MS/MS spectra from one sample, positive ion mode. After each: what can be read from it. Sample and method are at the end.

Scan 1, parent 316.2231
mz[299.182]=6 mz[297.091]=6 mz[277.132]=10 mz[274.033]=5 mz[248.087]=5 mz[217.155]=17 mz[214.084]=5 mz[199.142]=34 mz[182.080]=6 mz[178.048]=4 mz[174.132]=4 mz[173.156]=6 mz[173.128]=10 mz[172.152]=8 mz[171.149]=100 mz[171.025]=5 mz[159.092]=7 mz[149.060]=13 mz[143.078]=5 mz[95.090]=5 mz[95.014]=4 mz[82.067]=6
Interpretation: Tentatively CC(C)C(N)C(=O)NC(C(=O)NC(C(=O)O)C(C)C)C(C)C or a related isomer (C15H29N3O4, [M+H]+). Confidence 0.68. It comes off at 1.9 min.
Peaks:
  217.155 C10H21N2O3+ (loss of C5H9NO)
  173.128 C8H17N2O2+ (loss of C7H13NO2)
  171.149 C9H19N2O+ (loss of C6H11NO3)
  159.092 C10H11N2+ (loss of C5H19NO4)
  149.060 C9H9O2+ (loss of C6H21N3O2)
Candidates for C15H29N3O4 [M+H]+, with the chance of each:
  0.68 CC(C)C(N)C(=O)NC(C(=O)NC(C(=O)O)C(C)C)C(C)C
  0.32 not listed

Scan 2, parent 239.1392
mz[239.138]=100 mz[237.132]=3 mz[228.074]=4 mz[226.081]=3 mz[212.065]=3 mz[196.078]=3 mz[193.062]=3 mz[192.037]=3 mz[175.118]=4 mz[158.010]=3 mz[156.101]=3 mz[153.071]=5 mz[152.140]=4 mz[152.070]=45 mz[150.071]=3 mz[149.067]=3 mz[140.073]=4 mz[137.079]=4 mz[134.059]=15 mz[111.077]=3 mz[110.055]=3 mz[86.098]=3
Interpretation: Tentative composition C12H19N2O3+. Confidence 0.68. It comes off at 1.6 min.
Peaks:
  239.138 C12H19N2O3+ precursor
  152.070 C8H10NO2+ (loss of C4H9NO)
  134.059 C8H8NO+ (loss of C4H11NO2)

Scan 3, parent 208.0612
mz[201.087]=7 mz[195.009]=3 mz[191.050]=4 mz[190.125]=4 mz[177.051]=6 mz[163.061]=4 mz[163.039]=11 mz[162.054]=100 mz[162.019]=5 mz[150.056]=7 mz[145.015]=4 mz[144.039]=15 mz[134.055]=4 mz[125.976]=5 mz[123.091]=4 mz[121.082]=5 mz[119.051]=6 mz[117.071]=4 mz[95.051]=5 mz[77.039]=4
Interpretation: Tentative composition C10H10NO4+. A better scan would help confirm this. It comes off at 1.5 min.

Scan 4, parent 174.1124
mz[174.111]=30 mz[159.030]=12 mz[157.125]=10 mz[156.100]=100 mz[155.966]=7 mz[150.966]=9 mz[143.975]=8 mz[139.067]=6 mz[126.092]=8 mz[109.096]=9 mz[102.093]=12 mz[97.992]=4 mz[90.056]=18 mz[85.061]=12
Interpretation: Composition C8H16NO3+; not identified further. It comes off at 1.3 min.

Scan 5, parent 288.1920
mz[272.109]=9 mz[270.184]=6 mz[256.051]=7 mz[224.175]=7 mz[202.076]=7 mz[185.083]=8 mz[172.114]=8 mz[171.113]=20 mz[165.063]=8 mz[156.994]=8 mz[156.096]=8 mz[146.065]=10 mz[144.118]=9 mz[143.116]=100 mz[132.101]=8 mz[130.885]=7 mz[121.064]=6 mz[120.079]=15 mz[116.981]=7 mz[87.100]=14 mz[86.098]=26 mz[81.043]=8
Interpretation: C13H26N3O4+; most likely C13H25N3O4 as [M+H]+. No structure assigned. Much of the strong signal is not assigned to this ion. It comes off at 1.9 min.

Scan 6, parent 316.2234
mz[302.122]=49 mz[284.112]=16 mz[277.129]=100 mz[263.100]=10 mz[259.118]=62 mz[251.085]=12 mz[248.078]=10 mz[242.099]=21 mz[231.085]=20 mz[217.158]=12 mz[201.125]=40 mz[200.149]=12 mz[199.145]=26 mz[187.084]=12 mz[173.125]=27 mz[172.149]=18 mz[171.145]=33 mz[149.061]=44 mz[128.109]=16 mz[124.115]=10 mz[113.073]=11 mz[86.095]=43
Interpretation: Tentative composition C15H30N3O4+. A better scan would help confirm this. Much of the strong signal is not assigned to this ion. It comes off at 1.9 min.

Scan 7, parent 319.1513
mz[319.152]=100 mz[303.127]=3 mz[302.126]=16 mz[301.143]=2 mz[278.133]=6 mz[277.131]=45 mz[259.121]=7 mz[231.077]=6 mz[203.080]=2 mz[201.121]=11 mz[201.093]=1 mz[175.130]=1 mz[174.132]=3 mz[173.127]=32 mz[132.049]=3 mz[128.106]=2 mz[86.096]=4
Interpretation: Precursor loses NH3 to 302.126. By mass alone: 86.096 C5H12N+. It comes off at 2.0 min.

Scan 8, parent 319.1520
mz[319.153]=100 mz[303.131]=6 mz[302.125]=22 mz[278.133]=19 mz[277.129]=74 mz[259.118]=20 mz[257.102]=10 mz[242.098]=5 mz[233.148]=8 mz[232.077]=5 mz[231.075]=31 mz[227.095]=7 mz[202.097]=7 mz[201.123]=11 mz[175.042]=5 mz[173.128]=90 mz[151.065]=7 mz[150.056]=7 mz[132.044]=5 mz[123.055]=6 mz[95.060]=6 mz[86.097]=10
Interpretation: Formula candidates: C14H19N6O3+ (score 0.38, explains 66%). Precursor loses NH3 to 302.125. By mass alone: 173.128 C8H17N2O2+, 95.060 C5H7N2+. It comes off at 1.9 min.

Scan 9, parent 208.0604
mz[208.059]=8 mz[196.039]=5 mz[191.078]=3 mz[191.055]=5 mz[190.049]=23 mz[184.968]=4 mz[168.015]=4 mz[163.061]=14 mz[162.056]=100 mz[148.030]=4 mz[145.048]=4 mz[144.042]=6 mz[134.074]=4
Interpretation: Composition C10H10NO4+; not identified further. A better scan would help confirm this. It comes off at 1.5 min.

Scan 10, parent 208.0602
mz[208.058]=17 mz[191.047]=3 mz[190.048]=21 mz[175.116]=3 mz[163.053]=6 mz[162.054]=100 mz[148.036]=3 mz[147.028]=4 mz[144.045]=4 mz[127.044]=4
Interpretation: C10H10NO4+; most likely C10H9NO4 as [M+H]+. No structure assigned. A better scan would help confirm this. Confidence 0.92. It comes off at 1.5 min.
Peaks:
  162.054 C9H8NO2+ (loss of CH2O2)
  144.045 C9H6NO+ (loss of CH2O2 + H2O)

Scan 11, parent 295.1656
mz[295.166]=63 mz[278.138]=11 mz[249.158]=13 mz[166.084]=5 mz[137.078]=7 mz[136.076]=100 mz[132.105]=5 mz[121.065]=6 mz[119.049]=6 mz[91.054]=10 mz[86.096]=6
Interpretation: [M+H]+ of C15H22N2O4; probably H-Tyr-Leu-OH, CC(C)CC(NC(=O)C(N)Cc1ccc(O)cc1)C(=O)O or a near isomer. Class: Carboxylic acids and derivatives. Confidence 0.90. It comes off at 1.4 min.
Peaks:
  295.166 C15H23N2O4+ precursor
  278.138 C15H20NO4+ (loss of NH3)
  136.076 C8H10NO+ (loss of C7H13NO3)
  121.065 C8H9O+ (loss of C7H14N2O3)
  119.049 C8H7O+ (loss of C7H16N2O3)
  91.054 C7H7+
  86.096 C5H12N+
Candidates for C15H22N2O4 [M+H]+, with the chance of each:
  0.19 H-Tyr-Leu-OH, CC(C)CC(NC(=O)C(N)Cc1ccc(O)cc1)C(=O)O
  0.09 H-Tyr-Ile-OH, CCC(C)C(NC(=O)C(N)Cc1ccc(O)cc1)C(=O)O
  0.72 not listed

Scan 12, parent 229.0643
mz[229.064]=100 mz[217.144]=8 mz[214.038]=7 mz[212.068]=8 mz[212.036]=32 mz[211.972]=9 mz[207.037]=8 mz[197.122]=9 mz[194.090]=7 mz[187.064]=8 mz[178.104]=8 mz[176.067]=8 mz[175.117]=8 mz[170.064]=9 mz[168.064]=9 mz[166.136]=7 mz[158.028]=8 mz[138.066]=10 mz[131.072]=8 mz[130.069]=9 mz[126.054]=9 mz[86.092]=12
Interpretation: Tentative composition C9H13N2O3S+. This spectrum alone may not be enough to confirm it. It comes off at 1.8 min.

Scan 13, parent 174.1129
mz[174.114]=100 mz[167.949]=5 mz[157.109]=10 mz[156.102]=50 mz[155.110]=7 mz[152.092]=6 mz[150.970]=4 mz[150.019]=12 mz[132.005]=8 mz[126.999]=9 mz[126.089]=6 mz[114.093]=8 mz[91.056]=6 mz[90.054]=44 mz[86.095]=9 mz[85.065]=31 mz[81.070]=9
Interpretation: C8H16NO3+; most likely C8H15NO3 as [M+H]+. No structure assigned. A better scan would help confirm this. Confidence 0.76. It comes off at 1.7 min.
Peaks:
  174.114 C8H16NO3+ precursor
  156.102 C8H14NO2+ (loss of H2O)
  90.054 C3H8NO2+ (loss of C5H8O)
  86.095 C5H12N+ (loss of C3H4O3)
  85.065 C5H9O+ (loss of C3H7NO2)
  81.070 C6H9+ (loss of C2H7NO3)

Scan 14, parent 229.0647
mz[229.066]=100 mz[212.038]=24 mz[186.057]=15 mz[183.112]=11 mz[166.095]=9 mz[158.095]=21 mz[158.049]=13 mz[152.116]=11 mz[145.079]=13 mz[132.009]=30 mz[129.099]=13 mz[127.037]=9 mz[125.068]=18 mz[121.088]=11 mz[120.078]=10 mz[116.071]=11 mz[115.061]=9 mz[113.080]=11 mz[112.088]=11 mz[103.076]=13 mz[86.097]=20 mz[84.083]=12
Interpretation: Precursor loses NH3 to 212.038. By mass alone: 116.071 C5H10NO2+, 103.076 C5H11O2+, 86.097 C5H12N+. It comes off at 1.9 min.

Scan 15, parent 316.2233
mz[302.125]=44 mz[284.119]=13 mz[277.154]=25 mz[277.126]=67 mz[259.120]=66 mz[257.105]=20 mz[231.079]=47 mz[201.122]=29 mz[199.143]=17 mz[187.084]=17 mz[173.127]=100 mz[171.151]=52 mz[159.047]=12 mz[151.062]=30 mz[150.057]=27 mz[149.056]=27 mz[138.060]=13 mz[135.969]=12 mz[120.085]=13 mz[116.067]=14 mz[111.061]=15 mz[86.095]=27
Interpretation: Tentative composition C15H30N3O4+. A better scan would help confirm this. Much of the strong signal is not assigned to this ion. It comes off at 1.9 min.

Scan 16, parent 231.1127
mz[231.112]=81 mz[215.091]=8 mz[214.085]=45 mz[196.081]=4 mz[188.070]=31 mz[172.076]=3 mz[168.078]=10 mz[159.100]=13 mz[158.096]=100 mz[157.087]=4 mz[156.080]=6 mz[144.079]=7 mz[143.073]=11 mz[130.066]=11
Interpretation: Likely Tetrahydroharman-3-carboxylic acid, CC1NC(C(=O)O)Cc2c1[nH]c1ccccc21 (C13H14N2O2, [M+H]+). Confidence 0.73. It comes off at 1.7 min.
Peaks:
  231.112 C13H15N2O2+ precursor
  188.070 C11H10NO2+ (loss of C2H5N)
  158.096 C11H12N+ (loss of C2H3NO2)
  156.080 C11H10N+ (loss of C2H5NO2)
  143.073 C10H9N+•
Candidates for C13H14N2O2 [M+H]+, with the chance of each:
  0.73 Tetrahydroharman-3-carboxylic acid, CC1NC(C(=O)O)Cc2c1[nH]c1ccccc21
  0.27 not listed

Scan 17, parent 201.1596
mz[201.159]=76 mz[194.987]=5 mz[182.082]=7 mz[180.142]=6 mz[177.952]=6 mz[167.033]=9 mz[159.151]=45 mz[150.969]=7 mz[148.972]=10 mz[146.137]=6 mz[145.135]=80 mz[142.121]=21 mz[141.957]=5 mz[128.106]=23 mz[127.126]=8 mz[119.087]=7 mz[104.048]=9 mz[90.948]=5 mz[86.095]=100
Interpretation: Composition C10H21N2O2+; not identified further. A better scan would help confirm this. It comes off at 1.4 min.

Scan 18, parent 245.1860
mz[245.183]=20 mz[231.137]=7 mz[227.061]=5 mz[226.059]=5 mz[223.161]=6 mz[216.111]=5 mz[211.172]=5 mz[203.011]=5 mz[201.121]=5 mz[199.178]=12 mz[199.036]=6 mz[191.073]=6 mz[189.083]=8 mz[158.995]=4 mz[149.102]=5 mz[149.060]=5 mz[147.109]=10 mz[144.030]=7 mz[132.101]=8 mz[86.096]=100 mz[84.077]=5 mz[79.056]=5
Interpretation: C12H25N2O3+; most likely C12H24N2O3 as [M+H]+. No structure assigned. Class: Carboxylic acids and derivatives. Confidence 0.82. It comes off at 1.6 min.
Peaks:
  245.183 C12H25N2O3+ precursor
  132.101 C6H14NO2+ (loss of C6H11NO)
  86.096 C5H12N+ (loss of C7H13NO3)
Candidates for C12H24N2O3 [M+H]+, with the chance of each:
  0.07 H-Leu-Ile-OH, CCC(C)C(NC(=O)C(N)CC(C)C)C(=O)O
  0.05 Leucylleucine, CC(C)CC(N)C(=O)NC(CC(C)C)C(=O)O
  0.88 not listed

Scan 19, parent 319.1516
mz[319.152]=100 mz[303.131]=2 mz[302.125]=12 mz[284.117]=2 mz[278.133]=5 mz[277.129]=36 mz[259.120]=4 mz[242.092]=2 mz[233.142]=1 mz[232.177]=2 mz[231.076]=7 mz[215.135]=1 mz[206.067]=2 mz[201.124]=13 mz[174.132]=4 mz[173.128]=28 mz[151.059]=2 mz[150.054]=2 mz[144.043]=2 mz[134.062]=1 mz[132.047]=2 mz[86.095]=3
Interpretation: Precursor loses NH3 to 302.125. It comes off at 1.9 min.

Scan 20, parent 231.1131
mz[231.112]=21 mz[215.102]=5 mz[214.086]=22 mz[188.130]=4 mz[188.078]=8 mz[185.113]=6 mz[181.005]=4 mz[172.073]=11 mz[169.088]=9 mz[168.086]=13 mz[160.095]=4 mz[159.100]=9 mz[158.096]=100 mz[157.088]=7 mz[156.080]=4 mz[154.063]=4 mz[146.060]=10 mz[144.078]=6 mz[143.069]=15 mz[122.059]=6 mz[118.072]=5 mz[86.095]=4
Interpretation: C13H15N2O2+; most likely C13H14N2O2 as [M+H]+. No structure assigned. Confidence 0.80. It comes off at 1.7 min.
Peaks:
  231.112 C13H15N2O2+ precursor
  214.086 C13H12NO2+ (loss of NH3)
  158.096 C11H12N+ (loss of C2H3NO2)
  146.060 C9H8NO+ (loss of C4H7NO)
  122.059 C7H8NO+ (loss of C6H7NO)
Candidates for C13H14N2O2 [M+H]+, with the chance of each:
  0.15 Tetrahydroharman-3-carboxylic acid, CC1NC(C(=O)O)Cc2c1[nH]c1ccccc21
  0.85 not listed

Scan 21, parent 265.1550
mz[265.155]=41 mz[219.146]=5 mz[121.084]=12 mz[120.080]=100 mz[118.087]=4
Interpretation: C14H21N2O3+; most likely C14H20N2O3 as [M+H]+. No structure assigned. A better scan would help confirm this. Confidence 0.84. It comes off at 1.5 min.
Peaks:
  265.155 C14H21N2O3+ precursor
  120.080 C8H10N+ (loss of C6H11NO3)
  118.087 C5H12NO2+ (loss of C9H9NO)
Candidates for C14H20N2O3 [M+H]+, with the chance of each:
  0.15 Phenylalanylvaline, CC(C)C(NC(=O)C(N)Cc1ccccc1)C(=O)O
  0.85 not listed

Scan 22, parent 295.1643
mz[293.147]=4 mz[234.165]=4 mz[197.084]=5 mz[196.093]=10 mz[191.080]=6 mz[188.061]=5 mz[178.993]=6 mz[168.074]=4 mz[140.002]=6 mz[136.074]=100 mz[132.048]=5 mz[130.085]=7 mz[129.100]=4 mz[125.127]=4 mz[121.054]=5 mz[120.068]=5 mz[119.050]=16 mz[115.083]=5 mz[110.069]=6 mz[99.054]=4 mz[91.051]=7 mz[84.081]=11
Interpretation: Tentative composition C15H23N2O4+. A better scan would help confirm this. It comes off at 1.9 min.
